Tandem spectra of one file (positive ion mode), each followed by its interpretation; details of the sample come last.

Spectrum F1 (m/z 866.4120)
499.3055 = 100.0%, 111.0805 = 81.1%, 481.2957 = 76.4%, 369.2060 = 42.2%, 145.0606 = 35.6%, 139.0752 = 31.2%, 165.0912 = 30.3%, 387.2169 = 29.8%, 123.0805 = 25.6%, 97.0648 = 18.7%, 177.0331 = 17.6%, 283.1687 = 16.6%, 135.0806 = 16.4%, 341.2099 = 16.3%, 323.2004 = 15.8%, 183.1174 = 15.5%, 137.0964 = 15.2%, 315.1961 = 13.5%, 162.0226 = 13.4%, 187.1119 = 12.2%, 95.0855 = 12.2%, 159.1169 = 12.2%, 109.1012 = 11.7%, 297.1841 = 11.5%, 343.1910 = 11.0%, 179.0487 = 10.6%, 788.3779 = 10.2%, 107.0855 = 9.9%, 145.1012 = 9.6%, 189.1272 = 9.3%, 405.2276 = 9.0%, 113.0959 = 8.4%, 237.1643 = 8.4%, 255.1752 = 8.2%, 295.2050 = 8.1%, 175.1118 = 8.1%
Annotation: Ion formula probably C42H64N3O14S+. It comes off at 3.4 min.
Possible structures for C42H63N3O14S [M+H]+ (probability): CC(=O)OC(C)(C)C(CC(=O)C(C)(O)C1C(O)CC2(C)C3CC=C4C(CC(O)C(=O)C4(C)C)C3(C)C(=O)CC12C)SCC(NC(=O)CCC(N)C(=O)O)C(=O)NCC(=O)O (in silico): 15% | none of these: 85%
Peak assignments: 95.0855 = C7H11+ | 97.0648 = C6H9O+ | 107.0855 = C8H11+ | 109.1012 = C8H13+ | 111.0805 = C7H11O+ | 113.0959 = C7H13O+ | 123.0805 = C8H11O+ | 135.0806 = C9H11O+ | 137.0964 = C9H13O+ | 139.0752 = C8H11O2+ | 145.0606 = C5H9N2O3+ | 145.1012 = C11H13+ | 159.1169 = C12H15+ | 162.0226 = C5H8NO3S+ | 165.0912 = C10H13O2+ | 175.1118 = C12H15O+ | 183.1174 = C14H15+ | 187.1119 = C13H15O+ | 189.1272 = C13H17O+ | 237.1643 = C18H21+ | 255.1752 = C18H23O+ | 315.1961 = C20H27O3+ | 341.2099 = C14H33N2O5S+ | 343.1910 = C21H27O4+ | 405.2276 = C23H33O6+ | 788.3779 = C40H58N3O11S+ (C2H6O3 lost)

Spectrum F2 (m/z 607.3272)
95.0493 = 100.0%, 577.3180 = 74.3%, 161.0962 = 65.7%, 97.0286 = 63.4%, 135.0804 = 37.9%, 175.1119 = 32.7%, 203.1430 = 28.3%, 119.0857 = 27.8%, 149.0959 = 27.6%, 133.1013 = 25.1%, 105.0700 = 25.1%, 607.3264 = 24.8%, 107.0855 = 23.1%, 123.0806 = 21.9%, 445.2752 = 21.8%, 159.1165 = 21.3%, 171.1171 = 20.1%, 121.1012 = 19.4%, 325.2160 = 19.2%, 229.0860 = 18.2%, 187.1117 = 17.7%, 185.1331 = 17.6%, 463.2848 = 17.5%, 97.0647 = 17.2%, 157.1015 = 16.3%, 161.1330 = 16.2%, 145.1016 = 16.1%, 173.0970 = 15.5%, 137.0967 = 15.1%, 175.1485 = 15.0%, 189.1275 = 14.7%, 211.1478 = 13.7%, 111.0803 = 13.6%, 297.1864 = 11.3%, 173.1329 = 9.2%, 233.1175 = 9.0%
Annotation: Ion formula probably C36H47O8+. Another ion of the same compound would help confirm this. It comes off at 3.5 min.
Peak assignments: 95.0493 = C6H7O+ | 97.0286 = C5H5O2+ | 97.0647 = C6H9O+ | 105.0700 = C8H9+ | 107.0855 = C8H11+ | 111.0803 = C7H11O+ | 119.0857 = C9H11+ | 121.1012 = C9H13+ | 123.0806 = C8H11O+ | 133.1013 = C10H13+ | 135.0804 = C9H11O+ | 137.0967 = C9H13O+ | 145.1016 = C11H13+ | 149.0959 = C10H13O+ | 157.1015 = C12H13+ | 159.1165 = C12H15+ | 161.0962 = C11H13O+ | 161.1330 = C12H17+ | 171.1171 = C13H15+ | 173.0970 = C12H13O+ | 173.1329 = C13H17+ | 175.1119 = C12H15O+ | 175.1485 = C13H19+ | 185.1331 = C14H17+ | 187.1117 = C13H15O+ | 189.1275 = C13H17O+ | 203.1430 = C14H19O+ | 211.1478 = C16H19+ | 229.0860 = C14H13O3+ | 233.1175 = C14H17O3+ | 325.2160 = C22H29O2+ | 445.2752 = C30H37O3+ | 463.2848 = C30H39O4+ | 607.3264 = C36H47O8+ precursor

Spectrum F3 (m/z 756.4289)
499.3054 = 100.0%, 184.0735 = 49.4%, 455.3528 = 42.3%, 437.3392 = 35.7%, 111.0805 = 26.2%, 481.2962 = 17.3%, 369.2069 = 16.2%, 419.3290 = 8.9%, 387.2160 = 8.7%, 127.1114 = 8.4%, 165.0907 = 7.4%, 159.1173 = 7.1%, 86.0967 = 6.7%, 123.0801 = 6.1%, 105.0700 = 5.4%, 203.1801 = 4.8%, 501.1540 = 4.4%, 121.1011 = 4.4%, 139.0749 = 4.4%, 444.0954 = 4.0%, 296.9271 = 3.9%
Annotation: Fragments with one fitting formula: 159.1173 C12H15+, 127.1114 C8H15O+, 123.0801 C8H11O+, 111.0805 C7H11O+, 105.0700 C8H9+, 86.0967 C5H12N+. Tentative formulas, best first: C35H67NO14P+ 0.33; C40H63NNaO11+ 0.13. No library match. It comes off at 3.2 min.

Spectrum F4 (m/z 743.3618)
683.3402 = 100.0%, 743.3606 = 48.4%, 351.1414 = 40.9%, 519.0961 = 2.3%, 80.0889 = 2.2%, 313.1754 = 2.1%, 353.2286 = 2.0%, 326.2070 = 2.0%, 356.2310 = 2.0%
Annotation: [M+Na]+ of C38H56O13; a weak lead is Cucurbitacin B 2-O-beta-D-glucoside, CC(=O)OC(C)(C)C=CC(=O)C(C)(O)C1C(O)CC2(C)C3CC=C4C(CC(OC5OC(CO)C(O)C(O)C5O)C(=O)C4(C)C)C3(C)C(=O)CC12C or something close to it. Likely class: Steroids and steroid derivatives. It comes off at 3.7 min.
Possible structures for C38H56O13 [M+Na]+ (probability): Cucurbitacin B 2-O-beta-D-glucoside, CC(=O)OC(C)(C)C=CC(=O)C(C)(O)C1C(O)CC2(C)C3CC=C4C(CC(OC5OC(CO)C(O)C(O)C5O)C(=O)C4(C)C)C3(C)C(=O)CC12C: 61% | CC(=O)OC1CC2(C)C3CC=C4C(CC(OC5OC(CO)C(O)C(O)C5O)C(=O)C4(C)C)C3(C)C(=O)CC2(C)C1C(C)(O)C(=O)C=CC(C)(C)O (in silico): 6% | CC(=O)OC(C)(C)C=CC(=O)C(C)(O)C1C(OC2OC(CO)C(O)C(O)C2O)CC2(C)C3CC=C4C(CC(O)C(=O)C4(C)C)C3(C)C(=O)CC12C: 4% | none of these: 29%
Peak assignments: 351.1414 = C16H24NaO7+ | 683.3402 = C36H52NaO11+ (C2H4O2 lost) | 743.3606 = C38H56NaO13+ precursor

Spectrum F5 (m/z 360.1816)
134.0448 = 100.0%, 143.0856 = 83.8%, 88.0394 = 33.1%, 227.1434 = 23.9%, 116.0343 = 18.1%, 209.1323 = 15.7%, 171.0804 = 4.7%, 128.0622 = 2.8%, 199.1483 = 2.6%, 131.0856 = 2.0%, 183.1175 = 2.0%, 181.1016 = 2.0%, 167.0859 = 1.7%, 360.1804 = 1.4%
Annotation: Tentative formulas, best first: C20H26NO5+ 0.61. Assuming C20H26NO5+: assigned ions: 227.1434 C16H19O+, 209.1323 C16H17+, 171.0804 C12H11O+, 143.0856 C11H11+. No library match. It comes off at 3.5 min.

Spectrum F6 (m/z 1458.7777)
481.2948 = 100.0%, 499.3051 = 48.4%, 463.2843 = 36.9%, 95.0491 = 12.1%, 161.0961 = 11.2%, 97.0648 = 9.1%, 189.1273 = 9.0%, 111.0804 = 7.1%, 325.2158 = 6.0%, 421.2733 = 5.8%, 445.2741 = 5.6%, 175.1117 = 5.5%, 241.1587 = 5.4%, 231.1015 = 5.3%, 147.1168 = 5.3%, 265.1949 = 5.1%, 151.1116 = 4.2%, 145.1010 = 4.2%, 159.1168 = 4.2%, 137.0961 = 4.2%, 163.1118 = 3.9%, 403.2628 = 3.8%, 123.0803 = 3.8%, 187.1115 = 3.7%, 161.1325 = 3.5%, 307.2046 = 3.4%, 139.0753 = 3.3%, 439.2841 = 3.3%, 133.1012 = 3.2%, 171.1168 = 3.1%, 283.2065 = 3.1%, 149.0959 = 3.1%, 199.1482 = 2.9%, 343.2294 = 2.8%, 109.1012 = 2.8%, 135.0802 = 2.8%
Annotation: [2M+NH4]+ of C38H56O13; a weak lead is Cucurbitacin B 2-O-beta-D-glucoside, CC(=O)OC(C)(C)C=CC(=O)C(C)(O)C1C(O)CC2(C)C3CC=C4C(CC(OC5OC(CO)C(O)C(O)C5O)C(=O)C4(C)C)C3(C)C(=O)CC12C or something close to it. Another ion of the same compound would help confirm this. It comes off at 3.7 min.
Peak assignments: 95.0491 = C6H7O+ | 97.0648 = C6H9O+ | 111.0804 = C7H11O+ | 137.0961 = C9H13O+ | 145.1010 = C11H13+ | 147.1168 = C11H15+ | 151.1116 = C10H15O+ | 159.1168 = C12H15+ | 161.0961 = C11H13O+ | 175.1117 = C12H15O+ | 189.1273 = C13H17O+ | 231.1015 = C14H15O3+ | 241.1587 = C17H21O+ | 265.1949 = C20H25+ | 325.2158 = C22H29O2+ | 421.2733 = C28H37O3+ | 445.2741 = C30H37O3+ | 463.2843 = C30H39O4+ | 481.2948 = C30H41O5+ | 499.3051 = C30H43O6+

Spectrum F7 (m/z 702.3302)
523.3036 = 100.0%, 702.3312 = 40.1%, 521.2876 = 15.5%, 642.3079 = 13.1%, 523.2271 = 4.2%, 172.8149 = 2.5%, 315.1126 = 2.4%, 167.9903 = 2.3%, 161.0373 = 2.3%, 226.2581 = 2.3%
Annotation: Ion formula probably C35H53NNaO10S+. It comes off at 3.4 min.
Peak assignments: 521.2876 = C30H42NaO6+ | 523.3036 = C30H44NaO6+ | 642.3079 = C33H49NNaO8S+ (C2H4O2 lost) | 702.3312 = C35H53NNaO10S+ precursor

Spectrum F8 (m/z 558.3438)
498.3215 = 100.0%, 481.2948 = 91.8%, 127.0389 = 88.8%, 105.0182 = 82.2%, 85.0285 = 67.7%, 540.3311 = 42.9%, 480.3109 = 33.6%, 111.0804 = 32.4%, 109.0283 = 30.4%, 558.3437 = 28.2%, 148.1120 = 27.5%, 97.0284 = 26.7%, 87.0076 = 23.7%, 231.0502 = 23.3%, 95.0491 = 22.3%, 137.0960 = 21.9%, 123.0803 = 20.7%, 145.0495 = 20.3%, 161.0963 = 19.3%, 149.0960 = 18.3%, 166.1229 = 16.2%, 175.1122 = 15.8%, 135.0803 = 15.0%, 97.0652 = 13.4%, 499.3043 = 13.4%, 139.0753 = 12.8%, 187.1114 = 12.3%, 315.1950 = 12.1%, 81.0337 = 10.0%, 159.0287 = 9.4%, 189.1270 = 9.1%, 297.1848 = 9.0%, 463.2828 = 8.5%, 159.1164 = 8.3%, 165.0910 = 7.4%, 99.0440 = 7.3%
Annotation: [M+H]+ of C32H47NO7; best candidate, uncertain: CC(=O)OC(C)(C)C=CC(=O)C(C)(O)C1C(O)CC2(C)C3CC=C4C(CC(N)C(=O)C4(C)C)C3(C)C(=O)CC12C. A better scan would help confirm this. It comes off at 3.2 min.
Possible structures for C32H47NO7 [M+H]+ (probability): CC(=O)OC(C)(C)C=CC(=O)C(C)(O)C1C(O)CC2(C)C3CC=C4C(CC(N)C(=O)C4(C)C)C3(C)C(=O)CC12C: 66% | none of these: 34%
Peak assignments: 81.0337 = C5H5O+ | 85.0285 = C4H5O2+ | 87.0076 = C3H3O3+ | 95.0491 = C6H7O+ | 97.0284 = C5H5O2+ | 97.0652 = C6H9O+ | 99.0440 = C5H7O2+ | 105.0182 = C3H5O4+ | 109.0283 = C6H5O2+ | 111.0804 = C7H11O+ | 123.0803 = C8H11O+ | 127.0389 = C6H7O3+ | 135.0803 = C9H11O+ | 137.0960 = C9H13O+ | 139.0753 = C8H11O2+ | 145.0495 = C6H9O4+ | 148.1120 = C10H14N+ | 149.0960 = C10H13O+ | 159.0287 = C6H7O5+ | 159.1164 = C12H15+ | 161.0963 = C11H13O+ | 165.0910 = C10H13O2+ | 166.1229 = C10H16NO+ | 175.1122 = C12H15O+ | 187.1114 = C13H15O+ | 189.1270 = C13H17O+ | 231.0502 = C9H11O7+ | 297.1848 = C20H25O2+ | 315.1950 = C20H27O3+ | 463.2828 = C30H39O4+ (C2H9NO3 lost) | 480.3109 = C30H42NO4+ (C2H6O3 lost) | 481.2948 = C30H41O5+ (C2H7NO2 lost) | 498.3215 = C30H44NO5+ (C2H4O2 lost) | 499.3043 = C30H43O6+ (C2H5NO lost) | 540.3311 = C32H46NO6+ (H2O lost) | 558.3437 = C32H48NO7+ precursor

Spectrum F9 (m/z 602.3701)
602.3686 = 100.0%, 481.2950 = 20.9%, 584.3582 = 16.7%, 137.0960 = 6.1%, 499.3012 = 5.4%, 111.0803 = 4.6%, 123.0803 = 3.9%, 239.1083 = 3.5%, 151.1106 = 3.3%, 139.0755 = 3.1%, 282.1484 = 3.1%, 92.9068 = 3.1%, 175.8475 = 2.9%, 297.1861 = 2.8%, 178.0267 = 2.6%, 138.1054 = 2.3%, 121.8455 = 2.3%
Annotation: Ion formula probably C34H52NO8+. A better scan would help confirm this. It comes off at 3.2 min.
Peak assignments: 111.0803 = C7H11O+ | 123.0803 = C8H11O+ | 137.0960 = C9H13O+ | 139.0755 = C8H11O2+ | 178.0267 = C9H6O4+• | 282.1484 = C18H20NO2+ | 481.2950 = C30H41O5+ | 584.3582 = C34H50NO7+ (H2O lost) | 602.3686 = C34H52NO8+ precursor

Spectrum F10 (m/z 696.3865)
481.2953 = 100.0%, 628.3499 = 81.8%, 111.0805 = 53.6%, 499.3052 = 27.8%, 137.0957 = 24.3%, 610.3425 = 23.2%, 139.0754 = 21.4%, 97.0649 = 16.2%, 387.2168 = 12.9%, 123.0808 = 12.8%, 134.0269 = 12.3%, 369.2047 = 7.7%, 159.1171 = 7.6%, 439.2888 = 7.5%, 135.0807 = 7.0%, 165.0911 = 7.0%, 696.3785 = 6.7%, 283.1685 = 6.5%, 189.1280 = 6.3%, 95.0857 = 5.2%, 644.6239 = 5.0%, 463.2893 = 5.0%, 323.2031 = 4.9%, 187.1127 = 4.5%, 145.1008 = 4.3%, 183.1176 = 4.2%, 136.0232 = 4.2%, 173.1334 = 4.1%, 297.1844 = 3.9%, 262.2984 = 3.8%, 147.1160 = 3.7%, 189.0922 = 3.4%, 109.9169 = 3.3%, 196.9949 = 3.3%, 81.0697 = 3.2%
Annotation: Fragments with one fitting formula: 165.0911 C10H13O2+, 159.1171 C12H15+, 139.0754 C8H11O2+, 137.0957 C9H13O+, 135.0807 C9H11O+, 123.0808 C8H11O+, 111.0805 C7H11O+, 97.0649 C6H9O+, 95.0857 C7H11+. No formula scored well. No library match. It comes off at 3.5 min.

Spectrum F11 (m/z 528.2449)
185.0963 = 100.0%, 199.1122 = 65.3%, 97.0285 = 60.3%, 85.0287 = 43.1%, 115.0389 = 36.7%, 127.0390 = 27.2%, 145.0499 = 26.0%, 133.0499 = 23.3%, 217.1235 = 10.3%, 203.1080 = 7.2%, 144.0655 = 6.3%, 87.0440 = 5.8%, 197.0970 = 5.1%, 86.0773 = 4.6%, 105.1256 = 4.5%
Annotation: Ion formula probably C25H38NO11+. It comes off at 3.5 min.
Peak assignments: 85.0287 = C4H5O2+ | 87.0440 = C4H7O2+ | 97.0285 = C5H5O2+ | 115.0389 = C5H7O3+ | 127.0390 = C6H7O3+ | 133.0499 = C5H9O4+ | 145.0499 = C6H9O4+ | 185.0963 = C13H13O+ | 197.0970 = C14H13O+ | 199.1122 = C14H15O+

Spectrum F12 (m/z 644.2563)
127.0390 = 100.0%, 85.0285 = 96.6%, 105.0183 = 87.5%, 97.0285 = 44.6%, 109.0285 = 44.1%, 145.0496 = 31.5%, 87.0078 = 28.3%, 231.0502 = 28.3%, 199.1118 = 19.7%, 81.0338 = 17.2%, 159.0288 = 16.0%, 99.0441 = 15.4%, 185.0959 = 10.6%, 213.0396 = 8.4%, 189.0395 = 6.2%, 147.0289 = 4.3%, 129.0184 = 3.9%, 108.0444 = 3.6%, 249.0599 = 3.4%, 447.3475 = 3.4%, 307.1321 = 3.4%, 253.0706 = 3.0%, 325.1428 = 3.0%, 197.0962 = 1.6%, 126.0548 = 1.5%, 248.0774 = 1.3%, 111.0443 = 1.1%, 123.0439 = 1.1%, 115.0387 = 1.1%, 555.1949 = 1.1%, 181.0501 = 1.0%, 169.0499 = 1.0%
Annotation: C29H42NO15+; most likely C29H38O15 as [M+NH4]+. No structure assigned. It comes off at 3.6 min.
Peak assignments: 81.0338 = C5H5O+ | 85.0285 = C4H5O2+ | 87.0078 = C3H3O3+ | 97.0285 = C5H5O2+ | 99.0441 = C5H7O2+ | 105.0183 = C3H5O4+ | 109.0285 = C6H5O2+ | 127.0390 = C6H7O3+ | 145.0496 = C6H9O4+ | 147.0289 = C5H7O5+ | 159.0288 = C6H7O5+ | 185.0959 = C13H13O+ | 189.0395 = C7H9O6+ | 199.1118 = C14H15O+ | 213.0396 = C9H9O6+ | 231.0502 = C9H11O7+

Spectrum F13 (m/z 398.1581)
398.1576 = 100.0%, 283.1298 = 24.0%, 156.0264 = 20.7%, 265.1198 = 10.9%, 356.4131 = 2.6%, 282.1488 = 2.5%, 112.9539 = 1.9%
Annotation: Ion formula probably C20H25NNaO6+. It comes off at 3.6 min.
Peak assignments: 156.0264 = C4H7NNaO4+ | 265.1198 = C16H18NaO2+ | 282.1488 = C18H20NO2+ | 283.1298 = C16H20NaO3+ | 398.1576 = C20H25NNaO6+ precursor

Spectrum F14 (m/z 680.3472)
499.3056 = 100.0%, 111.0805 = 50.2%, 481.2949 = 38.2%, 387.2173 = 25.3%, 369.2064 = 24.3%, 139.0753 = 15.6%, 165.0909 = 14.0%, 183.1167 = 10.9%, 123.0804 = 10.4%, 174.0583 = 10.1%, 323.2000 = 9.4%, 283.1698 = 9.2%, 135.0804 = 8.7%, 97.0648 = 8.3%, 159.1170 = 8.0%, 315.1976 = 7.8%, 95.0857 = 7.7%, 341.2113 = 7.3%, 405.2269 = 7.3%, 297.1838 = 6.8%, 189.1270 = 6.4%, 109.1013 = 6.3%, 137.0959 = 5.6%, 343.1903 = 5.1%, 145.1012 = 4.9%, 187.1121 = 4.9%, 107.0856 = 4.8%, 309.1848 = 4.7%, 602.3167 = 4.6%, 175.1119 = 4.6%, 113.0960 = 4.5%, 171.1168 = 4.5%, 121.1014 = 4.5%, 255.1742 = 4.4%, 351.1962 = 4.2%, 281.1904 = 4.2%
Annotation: Fragments with one fitting formula: 159.1170 C12H15+, 137.0959 C9H13O+, 135.0804 C9H11O+, 123.0804 C8H11O+, 111.0805 C7H11O+, 109.1013 C8H13+, 97.0648 C6H9O+, 95.0857 C7H11+. No formula scored well. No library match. It comes off at 3.4 min.

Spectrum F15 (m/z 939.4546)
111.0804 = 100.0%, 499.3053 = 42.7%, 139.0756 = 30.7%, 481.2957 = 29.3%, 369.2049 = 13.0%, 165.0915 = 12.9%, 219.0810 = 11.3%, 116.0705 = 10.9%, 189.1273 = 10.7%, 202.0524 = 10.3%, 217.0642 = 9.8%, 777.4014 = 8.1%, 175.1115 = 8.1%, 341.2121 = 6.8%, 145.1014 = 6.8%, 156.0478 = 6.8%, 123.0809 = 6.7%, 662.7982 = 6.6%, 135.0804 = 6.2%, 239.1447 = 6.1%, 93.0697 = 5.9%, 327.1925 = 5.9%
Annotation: Fragments with one fitting formula: 165.0915 C10H13O2+, 145.1014 C11H13+, 139.0756 C8H11O2+, 135.0804 C9H11O+, 123.0809 C8H11O+, 116.0705 C5H10NO2+, 111.0804 C7H11O+, 93.0697 C7H9+. No formula scored well. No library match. It comes off at 3.1 min.

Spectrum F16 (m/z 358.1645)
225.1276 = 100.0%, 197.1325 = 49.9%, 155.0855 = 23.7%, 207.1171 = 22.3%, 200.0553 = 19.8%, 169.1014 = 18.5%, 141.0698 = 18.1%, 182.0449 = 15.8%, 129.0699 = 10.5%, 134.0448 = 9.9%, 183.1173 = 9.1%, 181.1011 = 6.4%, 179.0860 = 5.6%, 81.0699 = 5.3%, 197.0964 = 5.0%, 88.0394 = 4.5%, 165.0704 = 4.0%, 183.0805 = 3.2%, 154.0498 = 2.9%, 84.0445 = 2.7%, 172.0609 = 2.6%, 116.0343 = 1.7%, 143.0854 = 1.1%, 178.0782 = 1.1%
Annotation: Ion formula probably C20H24NO5+. It comes off at 3.5 min.
Peak assignments: 81.0699 = C6H9+ | 88.0394 = C3H6NO2+ | 129.0699 = C10H9+ | 134.0448 = C4H8NO4+ | 141.0698 = C11H9+ | 155.0855 = C12H11+ | 165.0704 = C13H9+ | 169.1014 = C13H13+ | 179.0860 = C14H11+ | 181.1011 = C14H13+ | 182.0449 = C8H8NO4+ | 183.1173 = C14H15+ | 197.0964 = C14H13O+ | 197.1325 = C15H17+ | 200.0553 = C8H10NO5+ | 207.1171 = C16H15+ | 225.1276 = C16H17O+

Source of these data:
Organism: Cucumis melo
Acquired on: Q Exactive
Time: 5 days
Treatment: Pseudomonas 1606 plus Bacillus FZB42
Material: root, end section
Project: bacterized roots
Repository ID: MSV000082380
